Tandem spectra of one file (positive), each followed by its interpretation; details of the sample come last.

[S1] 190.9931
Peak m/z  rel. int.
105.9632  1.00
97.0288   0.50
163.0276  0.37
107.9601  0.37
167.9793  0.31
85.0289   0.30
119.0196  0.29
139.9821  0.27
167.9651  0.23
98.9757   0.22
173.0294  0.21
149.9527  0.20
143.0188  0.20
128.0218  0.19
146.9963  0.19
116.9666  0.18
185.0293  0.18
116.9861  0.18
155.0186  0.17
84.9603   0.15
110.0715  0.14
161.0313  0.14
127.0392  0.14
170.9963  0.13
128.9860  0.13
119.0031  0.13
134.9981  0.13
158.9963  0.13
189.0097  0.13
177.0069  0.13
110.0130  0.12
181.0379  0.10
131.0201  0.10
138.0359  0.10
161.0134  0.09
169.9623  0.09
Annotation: Reads as inorganic or metal-containing ion. A better scan would help confirm this. Estimated probability 0.78. Elutes at 0.3 min.

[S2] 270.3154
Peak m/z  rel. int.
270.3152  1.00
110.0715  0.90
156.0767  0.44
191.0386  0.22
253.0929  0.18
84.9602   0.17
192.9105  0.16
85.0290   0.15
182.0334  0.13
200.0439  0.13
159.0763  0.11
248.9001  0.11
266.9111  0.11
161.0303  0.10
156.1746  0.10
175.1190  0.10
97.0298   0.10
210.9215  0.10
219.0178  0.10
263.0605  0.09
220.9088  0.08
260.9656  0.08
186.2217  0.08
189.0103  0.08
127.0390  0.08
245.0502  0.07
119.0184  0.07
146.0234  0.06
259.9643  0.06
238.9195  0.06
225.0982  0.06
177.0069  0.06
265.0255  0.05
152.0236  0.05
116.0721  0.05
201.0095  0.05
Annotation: Ion formula probably C18H40N+. A better scan would help confirm this. Much of the strong signal is not assigned to this ion. Elutes at 0.3 min.

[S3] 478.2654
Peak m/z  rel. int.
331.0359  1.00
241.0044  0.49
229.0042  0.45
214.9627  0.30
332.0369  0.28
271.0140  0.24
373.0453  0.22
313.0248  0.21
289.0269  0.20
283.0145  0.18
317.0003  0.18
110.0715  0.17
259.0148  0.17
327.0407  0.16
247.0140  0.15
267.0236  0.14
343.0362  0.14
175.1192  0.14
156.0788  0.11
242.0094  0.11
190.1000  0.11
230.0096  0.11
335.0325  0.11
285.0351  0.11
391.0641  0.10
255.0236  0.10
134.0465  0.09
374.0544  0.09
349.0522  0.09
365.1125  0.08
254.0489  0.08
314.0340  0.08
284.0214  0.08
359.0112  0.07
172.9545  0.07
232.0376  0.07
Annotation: By mass alone: 134.0465 C5H4N5+, 110.0715 C5H8N3+. Possible markers: 110.0715 (histidine immonium). No formula scored well. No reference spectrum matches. Elutes at 0.3 min.

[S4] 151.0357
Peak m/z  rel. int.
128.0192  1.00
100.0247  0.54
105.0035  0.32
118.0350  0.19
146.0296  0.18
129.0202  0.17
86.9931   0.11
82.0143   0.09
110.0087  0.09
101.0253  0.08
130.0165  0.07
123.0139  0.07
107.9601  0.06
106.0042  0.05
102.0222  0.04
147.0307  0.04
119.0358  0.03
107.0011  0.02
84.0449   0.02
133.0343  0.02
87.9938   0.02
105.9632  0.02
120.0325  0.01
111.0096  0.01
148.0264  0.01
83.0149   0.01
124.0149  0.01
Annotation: Probably not a sample metabolite as such: magnesium adduct ion, MgC5H7N2O2+. Estimated probability 0.79. Elutes at 0.3 min.

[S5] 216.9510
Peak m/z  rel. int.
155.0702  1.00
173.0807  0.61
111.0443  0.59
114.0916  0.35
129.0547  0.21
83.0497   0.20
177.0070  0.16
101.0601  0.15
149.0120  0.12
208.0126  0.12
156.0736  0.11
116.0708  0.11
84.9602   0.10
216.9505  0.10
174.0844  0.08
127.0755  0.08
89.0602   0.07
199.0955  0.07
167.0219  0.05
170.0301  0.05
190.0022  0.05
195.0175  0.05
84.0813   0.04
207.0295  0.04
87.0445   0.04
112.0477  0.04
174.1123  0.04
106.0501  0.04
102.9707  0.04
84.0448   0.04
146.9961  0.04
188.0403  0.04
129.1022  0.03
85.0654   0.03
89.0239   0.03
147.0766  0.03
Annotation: No formula scored well. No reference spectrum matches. Elutes at 0.3 min.

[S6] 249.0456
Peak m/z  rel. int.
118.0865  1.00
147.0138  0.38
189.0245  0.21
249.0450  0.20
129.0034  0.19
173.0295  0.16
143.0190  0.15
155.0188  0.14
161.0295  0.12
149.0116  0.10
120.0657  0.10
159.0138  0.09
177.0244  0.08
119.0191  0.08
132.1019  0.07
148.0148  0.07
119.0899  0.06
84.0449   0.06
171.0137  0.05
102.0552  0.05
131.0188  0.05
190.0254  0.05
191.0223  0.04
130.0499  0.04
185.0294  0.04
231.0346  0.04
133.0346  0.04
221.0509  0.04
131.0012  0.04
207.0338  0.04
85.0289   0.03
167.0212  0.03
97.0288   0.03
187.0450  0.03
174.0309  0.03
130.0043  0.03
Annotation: Neutral losses: C2H4O2 to 189.0245. Ranked ion formulas (unconfirmed): C9H14ClN2O2S+ 0.27; C8H14N2O3PS+ 0.19. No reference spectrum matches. Elutes at 0.3 min.

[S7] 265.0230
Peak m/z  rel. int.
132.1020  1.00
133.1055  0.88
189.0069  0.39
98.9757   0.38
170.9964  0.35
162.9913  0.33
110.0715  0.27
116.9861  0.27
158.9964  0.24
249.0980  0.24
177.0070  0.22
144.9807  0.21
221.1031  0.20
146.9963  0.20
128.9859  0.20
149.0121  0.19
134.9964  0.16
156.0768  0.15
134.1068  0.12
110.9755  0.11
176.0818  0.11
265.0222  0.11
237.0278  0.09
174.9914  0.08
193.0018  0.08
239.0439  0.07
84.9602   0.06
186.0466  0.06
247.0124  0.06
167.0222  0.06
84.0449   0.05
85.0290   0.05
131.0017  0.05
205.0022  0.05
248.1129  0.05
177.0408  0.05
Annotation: Reads as metal adduct ion. Estimated probability 0.57. Elutes at 0.3 min.

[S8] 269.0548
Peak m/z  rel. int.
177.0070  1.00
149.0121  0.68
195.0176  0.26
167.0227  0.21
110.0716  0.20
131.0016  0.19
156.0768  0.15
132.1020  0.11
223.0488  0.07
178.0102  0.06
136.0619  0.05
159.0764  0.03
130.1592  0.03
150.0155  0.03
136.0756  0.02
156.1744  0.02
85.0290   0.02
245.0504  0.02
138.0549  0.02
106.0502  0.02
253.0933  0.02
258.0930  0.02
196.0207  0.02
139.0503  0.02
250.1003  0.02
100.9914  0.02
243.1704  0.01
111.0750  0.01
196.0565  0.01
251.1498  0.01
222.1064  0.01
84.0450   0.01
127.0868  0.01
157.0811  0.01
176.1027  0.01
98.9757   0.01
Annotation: Reads as metal adduct ion. Estimated probability 0.77. Elutes at 0.3 min.

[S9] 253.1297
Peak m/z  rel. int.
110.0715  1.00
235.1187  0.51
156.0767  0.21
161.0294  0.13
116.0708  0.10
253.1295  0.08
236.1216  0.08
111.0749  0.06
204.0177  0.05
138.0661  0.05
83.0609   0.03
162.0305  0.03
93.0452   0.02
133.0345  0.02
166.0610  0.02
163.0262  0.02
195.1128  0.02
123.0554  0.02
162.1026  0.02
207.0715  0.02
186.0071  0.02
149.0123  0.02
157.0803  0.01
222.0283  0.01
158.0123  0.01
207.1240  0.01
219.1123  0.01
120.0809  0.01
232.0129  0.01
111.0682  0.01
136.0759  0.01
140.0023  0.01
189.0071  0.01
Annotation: Tentatively Histidylproline, NC(Cc1c[nH]cn1)C(=O)N1CCCC1C(=O)O or a related isomer (C11H16N4O3, [M+H]+). Likely class: Carboxylic acids and derivatives. Estimated probability 0.53. Elutes at 0.4 min.
Fragment ions: 253.1295 C11H17N4O3+ precursor | 235.1187 C11H15N4O2+ (H2O lost) | 156.0767 C6H10N3O2+ (C5H7NO lost) | 138.0661 C6H8N3O+ (C5H9NO2 lost) | 116.0708 C5H10NO2+ (C6H7N3O lost) | 110.0715 C5H8N3+ (C6H9NO3 lost)
Chance of each structure for C11H16N4O3 [M+H]+: Histidylproline, NC(Cc1c[nH]cn1)C(=O)N1CCCC1C(=O)O (0.53) | Pro-His, O=C(O)C(Cc1cnc[nH]1)NC(=O)C1CCCN1 (0.03) | not listed (0.44)

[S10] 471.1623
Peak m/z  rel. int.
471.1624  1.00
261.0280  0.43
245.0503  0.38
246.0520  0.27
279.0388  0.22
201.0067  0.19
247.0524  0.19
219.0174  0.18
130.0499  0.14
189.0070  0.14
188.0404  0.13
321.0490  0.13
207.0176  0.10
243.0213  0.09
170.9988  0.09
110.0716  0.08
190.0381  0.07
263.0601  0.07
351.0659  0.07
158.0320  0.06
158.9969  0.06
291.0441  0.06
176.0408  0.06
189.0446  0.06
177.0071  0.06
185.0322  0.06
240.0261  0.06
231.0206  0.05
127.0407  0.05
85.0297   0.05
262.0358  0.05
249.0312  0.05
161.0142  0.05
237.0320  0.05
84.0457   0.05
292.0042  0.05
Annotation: Ion formula probably C20H32KO10+. Another ion of the same compound would help confirm this. Elutes at 0.4 min.

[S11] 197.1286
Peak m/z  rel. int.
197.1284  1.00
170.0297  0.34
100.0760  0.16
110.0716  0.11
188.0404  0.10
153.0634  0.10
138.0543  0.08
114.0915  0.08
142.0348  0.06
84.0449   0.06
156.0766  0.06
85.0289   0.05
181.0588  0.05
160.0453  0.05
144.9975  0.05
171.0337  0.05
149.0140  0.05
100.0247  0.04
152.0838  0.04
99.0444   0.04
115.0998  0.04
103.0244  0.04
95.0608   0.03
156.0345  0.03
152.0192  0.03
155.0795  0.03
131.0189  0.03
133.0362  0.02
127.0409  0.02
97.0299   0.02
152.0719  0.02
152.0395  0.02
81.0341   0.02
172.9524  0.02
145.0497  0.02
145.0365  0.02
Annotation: Ion formula probably C10H17N2O2+. Elutes at 0.4 min.

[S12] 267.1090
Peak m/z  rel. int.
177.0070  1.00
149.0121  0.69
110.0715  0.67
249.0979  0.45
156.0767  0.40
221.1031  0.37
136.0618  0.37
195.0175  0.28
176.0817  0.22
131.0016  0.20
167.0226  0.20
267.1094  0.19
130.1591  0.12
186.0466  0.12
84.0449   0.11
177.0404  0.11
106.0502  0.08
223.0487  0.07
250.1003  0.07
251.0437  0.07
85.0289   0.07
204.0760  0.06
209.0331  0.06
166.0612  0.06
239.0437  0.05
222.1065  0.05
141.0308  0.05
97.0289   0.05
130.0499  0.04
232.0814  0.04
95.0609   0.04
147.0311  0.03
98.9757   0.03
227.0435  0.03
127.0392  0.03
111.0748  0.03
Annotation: Ion formula probably C11H15N4O4+. This spectrum alone may not be enough to confirm it. Estimated probability 0.72. Elutes at 0.4 min.
Fragment ions: 267.1094 C11H15N4O4+ precursor | 249.0979 C11H13N4O3+ (H2O lost) | 221.1031 C10H13N4O2+ (CH2O2 lost) | 177.0404 C7H5N4O2+ (C4H10O2 lost) | 176.0817 C9H10N3O+ (C2H5NO3 lost) | 167.0226 C7H5NO4+• | 166.0612 C7H8N3O2+ (C4H7NO2 lost) | 156.0767 C6H10N3O2+ (C5H5NO2 lost) | 110.0715 C5H8N3+ (C6H7NO4 lost) | 106.0502 C3H8NO3+ (C8H7N3O lost) | 97.0289 C5H5O2+ (C6H10N4O2 lost) | 85.0289 C4H5O2+ (C7H10N4O2 lost) | 84.0449 C4H6NO+ (C7H9N3O3 lost)
Chance of each structure for C11H14N4O4 [M+H]+: O=C1CCC(C(=O)NC(Cc2cnc[nH]2)C(=O)O)N1 (0.09) | O=C(O)CCC1NC(=O)C(Cc2cnc[nH]2)NC1=O (in silico) (0.04) | not listed (0.87)

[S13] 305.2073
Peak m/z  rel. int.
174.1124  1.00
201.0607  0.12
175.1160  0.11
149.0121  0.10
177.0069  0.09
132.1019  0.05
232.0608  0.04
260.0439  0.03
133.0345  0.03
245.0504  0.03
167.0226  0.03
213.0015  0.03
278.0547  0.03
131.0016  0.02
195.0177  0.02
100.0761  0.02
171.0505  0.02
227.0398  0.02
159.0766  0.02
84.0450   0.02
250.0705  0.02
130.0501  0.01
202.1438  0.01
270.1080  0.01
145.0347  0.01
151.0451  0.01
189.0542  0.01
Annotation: Ranked ion formulas (unconfirmed): C14H29N2O5+ 0.09. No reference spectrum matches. Elutes at 0.4 min.

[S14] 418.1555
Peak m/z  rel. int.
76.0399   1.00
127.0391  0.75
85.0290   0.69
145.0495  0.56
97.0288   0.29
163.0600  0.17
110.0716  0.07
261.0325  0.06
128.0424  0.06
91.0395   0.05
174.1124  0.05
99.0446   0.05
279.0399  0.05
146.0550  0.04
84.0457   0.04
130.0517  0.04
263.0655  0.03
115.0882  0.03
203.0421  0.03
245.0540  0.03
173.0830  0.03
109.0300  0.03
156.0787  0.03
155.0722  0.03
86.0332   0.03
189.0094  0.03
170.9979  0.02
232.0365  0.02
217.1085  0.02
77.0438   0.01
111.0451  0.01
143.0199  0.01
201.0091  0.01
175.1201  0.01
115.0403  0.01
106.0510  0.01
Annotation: By mass alone: 127.0391 C6H7O3+, 110.0716 C5H8N3+, 97.0288 C5H5O2+, 91.0395 C3H7O3+, 85.0290 C4H5O2+, 76.0399 C2H6NO2+. No formula scored well. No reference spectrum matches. Elutes at 0.4 min.

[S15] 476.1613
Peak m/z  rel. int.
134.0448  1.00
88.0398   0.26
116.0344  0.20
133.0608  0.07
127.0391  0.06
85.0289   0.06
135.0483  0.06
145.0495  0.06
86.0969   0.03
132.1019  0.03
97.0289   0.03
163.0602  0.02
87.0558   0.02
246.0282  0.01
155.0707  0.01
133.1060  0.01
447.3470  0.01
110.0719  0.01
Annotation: By mass alone: 127.0391 C6H7O3+, 116.0344 C4H6NO3+, 88.0398 C3H6NO2+, 85.0289 C4H5O2+. No formula scored well. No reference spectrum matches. Elutes at 0.4 min.

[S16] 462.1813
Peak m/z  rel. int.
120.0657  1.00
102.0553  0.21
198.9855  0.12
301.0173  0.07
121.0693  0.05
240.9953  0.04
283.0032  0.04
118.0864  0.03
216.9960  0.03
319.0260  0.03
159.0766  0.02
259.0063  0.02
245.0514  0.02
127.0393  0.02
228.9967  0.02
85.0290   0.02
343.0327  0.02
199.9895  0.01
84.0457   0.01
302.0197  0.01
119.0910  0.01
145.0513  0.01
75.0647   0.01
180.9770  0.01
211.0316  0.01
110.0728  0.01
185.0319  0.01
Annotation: By mass alone: 120.0657 C4H10NO3+, 102.0553 C4H8NO2+. No formula scored well. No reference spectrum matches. Elutes at 0.4 min.

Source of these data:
Organism or sample type: Homo sapiens
Acquired on: Q Exactive
Preparation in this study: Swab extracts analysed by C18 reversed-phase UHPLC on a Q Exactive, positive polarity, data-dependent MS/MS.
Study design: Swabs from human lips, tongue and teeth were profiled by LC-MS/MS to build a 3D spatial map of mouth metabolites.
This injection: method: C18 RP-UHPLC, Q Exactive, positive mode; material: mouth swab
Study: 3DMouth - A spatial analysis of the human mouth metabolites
Keywords: Human, Swab, Mouth, Teeth
MassIVE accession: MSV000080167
